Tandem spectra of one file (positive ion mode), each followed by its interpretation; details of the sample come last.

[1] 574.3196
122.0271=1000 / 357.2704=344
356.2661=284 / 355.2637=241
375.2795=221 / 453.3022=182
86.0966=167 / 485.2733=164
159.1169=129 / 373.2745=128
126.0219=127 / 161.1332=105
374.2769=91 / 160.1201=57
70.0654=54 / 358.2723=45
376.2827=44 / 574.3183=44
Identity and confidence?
By mass alone: 161.1332 C12H17+, 159.1169 C12H15+, 86.0966 C5H12N+, 70.0654 C4H8N+. Possible markers: 86.0966 (leucine or isoleucine immonium). It comes off at 246 s.

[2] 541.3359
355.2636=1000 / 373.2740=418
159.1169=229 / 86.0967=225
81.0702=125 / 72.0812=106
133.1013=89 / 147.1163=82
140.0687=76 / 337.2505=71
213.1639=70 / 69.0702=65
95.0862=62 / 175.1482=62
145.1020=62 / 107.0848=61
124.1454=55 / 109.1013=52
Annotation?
By mass alone: 159.1169 C12H15+, 147.1163 C11H15+, 145.1020 C11H13+, 133.1013 C10H13+, 109.1013 C8H13+, 107.0848 C8H11+, 95.0862 C7H11+, 86.0967 C5H12N+, 81.0702 C6H9+, 72.0812 C4H10N+, 69.0702 C5H9+. Possible markers: 86.0967 (leucine or isoleucine immonium). It comes off at 259 s.

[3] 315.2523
279.2316=1000 C18H31O2+ (2 H2O lost) / 95.0856=922 C7H11+
81.0701=883 C6H9+ / 149.0599=671
109.1012=489 C8H13+ / 67.0546=379 C5H7+
261.2213=370 C18H29O+ (3 H2O lost) / 121.1011=331 C9H13+
123.1168=279 C9H15+ / 69.0702=276 C5H9+
135.1171=265 C10H15+ / 83.0855=231 C6H11+
107.0852=129 C8H11+ / 105.0334=126 C7H5O+
93.0700=118 C7H9+ / 133.1010=112 C10H13+
147.1170=111 C11H15+ / 187.1482=108
Which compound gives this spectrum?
A weak lead: FA 18:1;O2, C18H34O4, [M+H]+. Estimated probability 0.53. It comes off at 261 s.

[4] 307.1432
147.0441=1000 C9H7O2+ / 144.0809=112 C10H10N+
148.0476=53 / 119.0492=47 C8H7O+
80.0497=35
Which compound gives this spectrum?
Tentatively O=C(C=Cc1ccc(O)cc1)NCCc1c[nH]c2ccccc12 (C19H18N2O2, [M+H]+). Class: Indoles and derivatives. Estimated probability 0.57. It comes off at 262 s.
Ranked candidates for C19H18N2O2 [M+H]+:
- O=C(C=Cc1ccc(O)cc1)NCCc1c[nH]c2ccccc12: 0.57
- O=C(C=Cc1ccc(O)cc1)NCCc1cc2ccccc2[nH]1: 0.03
- not listed: 0.40

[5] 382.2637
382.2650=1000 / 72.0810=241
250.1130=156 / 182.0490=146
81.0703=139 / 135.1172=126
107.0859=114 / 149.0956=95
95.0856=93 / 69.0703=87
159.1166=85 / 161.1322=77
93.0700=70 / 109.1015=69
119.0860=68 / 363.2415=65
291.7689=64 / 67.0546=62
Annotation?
By mass alone: 161.1322 C12H17+, 159.1166 C12H15+, 135.1172 C10H15+, 119.0860 C9H11+, 109.1015 C8H13+, 107.0859 C8H11+, 95.0856 C7H11+, 93.0700 C7H9+, 81.0703 C6H9+, 72.0810 C4H10N+, 69.0703 C5H9+, 67.0546 C5H7+. It comes off at 268 s.

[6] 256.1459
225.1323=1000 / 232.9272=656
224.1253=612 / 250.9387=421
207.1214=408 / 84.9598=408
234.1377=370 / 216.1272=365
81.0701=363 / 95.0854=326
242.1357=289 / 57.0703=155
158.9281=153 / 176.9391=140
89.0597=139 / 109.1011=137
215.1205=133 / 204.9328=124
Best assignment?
By mass alone: 109.1011 C8H13+, 95.0854 C7H11+, 81.0701 C6H9+, 57.0703 C4H9+. It comes off at 305 s.

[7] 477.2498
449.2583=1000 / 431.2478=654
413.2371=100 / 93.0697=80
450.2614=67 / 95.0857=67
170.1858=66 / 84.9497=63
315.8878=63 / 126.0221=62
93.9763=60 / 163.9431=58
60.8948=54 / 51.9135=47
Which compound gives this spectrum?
Tentative formulas, best first: C25H38N2O5P+ (60% of fragment height). By mass alone: 95.0857 C7H11+, 93.0697 C7H9+. It comes off at 306 s.

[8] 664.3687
425.3060=1000 C28H41O3+ / 407.2942=632 C28H39O2+
379.3018=289 / 471.3091=184 C29H43O5+
159.1168=124 C12H15+ / 173.1327=116 C13H17+
377.8450=108 / 81.0702=99 C6H9+
187.1487=98 C14H19+ / 205.1213=98
426.3100=91 / 293.2094=89
224.1176=77 / 73.9793=73
95.0858=70 C7H11+ / 158.9906=68
53.9540=55
Identity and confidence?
C35H54NO11+; most likely C35H50O11 as [M+NH4]+. No structure assigned. Estimated probability 0.81. It comes off at 308 s.

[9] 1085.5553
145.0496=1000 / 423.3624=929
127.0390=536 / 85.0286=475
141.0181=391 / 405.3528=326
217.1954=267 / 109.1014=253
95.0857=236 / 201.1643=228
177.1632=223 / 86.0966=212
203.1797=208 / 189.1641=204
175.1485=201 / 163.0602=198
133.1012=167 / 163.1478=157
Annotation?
By mass alone: 163.1478 C12H19+, 133.1012 C10H13+, 127.0390 C6H7O3+, 109.1014 C8H13+, 95.0857 C7H11+, 86.0966 C5H12N+, 85.0286 C4H5O2+. Possible markers: 86.0966 (leucine or isoleucine immonium). It comes off at 313 s.

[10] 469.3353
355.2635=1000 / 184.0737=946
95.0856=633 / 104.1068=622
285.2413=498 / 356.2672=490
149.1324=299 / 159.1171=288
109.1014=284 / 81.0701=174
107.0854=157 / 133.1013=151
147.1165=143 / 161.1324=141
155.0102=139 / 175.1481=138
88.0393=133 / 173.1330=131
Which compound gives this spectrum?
By mass alone: 173.1330 C13H17+, 161.1324 C12H17+, 159.1171 C12H15+, 149.1324 C11H17+, 147.1165 C11H15+, 133.1013 C10H13+, 109.1014 C8H13+, 107.0854 C8H11+, 104.1068 C5H14NO+, 95.0856 C7H11+, 88.0393 C3H6NO2+, 81.0701 C6H9+. Possible markers: 104.1068 (choline). It comes off at 336 s.

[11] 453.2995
123.0804=1000 C8H11O+ / 313.2733=814
111.0805=772 C7H11O+ / 325.2522=726 C23H33O+
407.2925=477 / 189.1276=442 C13H17O+
299.2567=384 / 55.0547=378 C4H7+
282.2785=374 / 155.0107=313
149.0959=311 C10H13O+ / 185.1326=308 C14H17+
95.0856=293 C7H11+ / 435.2908=259 C29H39O3+ (H2O lost)
57.0704=246 C4H9+ / 203.1435=226 C14H19O+
191.1427=226 C13H19O+ / 453.3007=200 C29H41O4+ (precursor)
What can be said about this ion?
C29H41O4+; most likely C29H40O4 as [M+H]+. No structure assigned. Estimated probability 0.85. It comes off at 364 s.

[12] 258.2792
258.2791=1000 C16H36NO+ (precursor) / 58.0656=432 C3H8N+
225.1325=67 / 140.0677=54
107.0859=42 / 137.0839=41
69.0708=38 C5H9+ / 237.1422=36
81.0702=36 C6H9+ / 54.9915=31
62.0606=31 C2H8NO+ / 54.0447=30
50.0174=28
What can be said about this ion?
Ion formula probably C16H36NO+. Estimated probability 0.84. It comes off at 365 s.

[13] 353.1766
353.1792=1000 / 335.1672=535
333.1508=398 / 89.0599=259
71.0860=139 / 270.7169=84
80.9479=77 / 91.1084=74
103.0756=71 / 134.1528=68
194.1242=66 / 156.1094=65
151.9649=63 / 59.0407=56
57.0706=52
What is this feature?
Tentative formulas, best first: C19H29O4S+ (57% of fragment height). Mass differences fit H2O to 335.1672. By mass alone: 103.0756 C5H11O2+, 89.0599 C4H9O2+, 71.0860 C5H11+, 57.0706 C4H9+. Possible markers: 89.0599 (polyethylene glycol unit). It comes off at 386 s.

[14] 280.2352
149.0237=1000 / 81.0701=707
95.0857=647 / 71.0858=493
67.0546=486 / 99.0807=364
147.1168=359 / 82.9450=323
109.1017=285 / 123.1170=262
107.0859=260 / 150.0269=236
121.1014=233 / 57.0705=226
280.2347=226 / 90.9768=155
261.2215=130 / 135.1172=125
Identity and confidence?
The ion is C18H31O2+. What was isolated is the M+1 isotope of that ion. Estimated probability 0.95. It comes off at 407 s.

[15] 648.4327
103.0391=1000 C4H7O3+ / 87.0443=382 C4H7O2+
71.0858=158 C5H11+ / 548.7881=93
423.2454=91 / 362.3377=83
381.2596=82 / 530.4344=77
123.0131=74 / 79.9356=71
Identity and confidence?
C33H62NO11+; most likely C33H58O11 as [M+NH4]+. No structure assigned. This scan alone may not settle the call. Estimated probability 0.84. It comes off at 413 s.
Ranked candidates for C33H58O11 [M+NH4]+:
- CCCCCCCCCc1ccc(OCCOCCOCCOCCOCCOCCOCCOCCOCC(=O)O)cc1 (in silico): 0.16
- CCC(C)CCC(CC)c1ccc(OCCOCCOCCOCCOCCOCCOCCOCCOCC(=O)O)cc1: 0.03
- not listed: 0.81
